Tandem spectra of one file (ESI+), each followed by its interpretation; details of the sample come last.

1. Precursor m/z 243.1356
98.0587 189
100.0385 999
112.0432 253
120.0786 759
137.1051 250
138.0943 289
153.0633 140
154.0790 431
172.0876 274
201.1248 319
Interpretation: Likely UNII-73HDP58ZFK, CC(=O)N(O)CCCCCN1C(=O)CCC1=O or a close isomer (C11H18N2O4, [M+H]+). Retention time: 1.7 min.
Chance of each structure for C11H18N2O4 [M+H]+: UNII-73HDP58ZFK, CC(=O)N(O)CCCCCN1C(=O)CCC1=O (45%); none of these (55%)
Peak formulas, by exact mass: m/z 98.0587 C5H8NO+; m/z 100.0385 C4H6NO2+; m/z 201.1248 C9H17N2O3+ loss of C2H2O

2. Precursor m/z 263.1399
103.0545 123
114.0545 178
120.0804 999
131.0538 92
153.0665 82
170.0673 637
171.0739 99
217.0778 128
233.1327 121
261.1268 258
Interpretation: Likely formula C14H18N2O3 ([M+H]+, ion C14H19N2O3+). Likely class: Carboxylic acids and derivatives. Retention time: 1.8 min.
Peak formulas, by exact mass: m/z 103.0545 C8H7+; m/z 114.0545 C5H8NO2+; m/z 120.0804 C8H10N+; m/z 153.0665 C7H9N2O2+

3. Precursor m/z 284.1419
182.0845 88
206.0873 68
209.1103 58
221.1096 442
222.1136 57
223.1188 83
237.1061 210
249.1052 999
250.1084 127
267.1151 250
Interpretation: Likely formula C16H17N3O2 ([M+H]+, ion C16H18N3O2+). Retention time: 2.0 min.
Peak formulas, by exact mass: m/z 221.1096 C15H13N2+ loss of CH5NO2; m/z 249.1052 C16H13N2O+ loss of H2O + NH3; m/z 267.1151 C16H15N2O2+ loss of NH3

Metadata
Source given for the study: Actinomyces
Instrument: micrOTOF-Q II
Treatment: co-culture of two strains
Title: Marine Actinos including LomC and Lym standards
Accession: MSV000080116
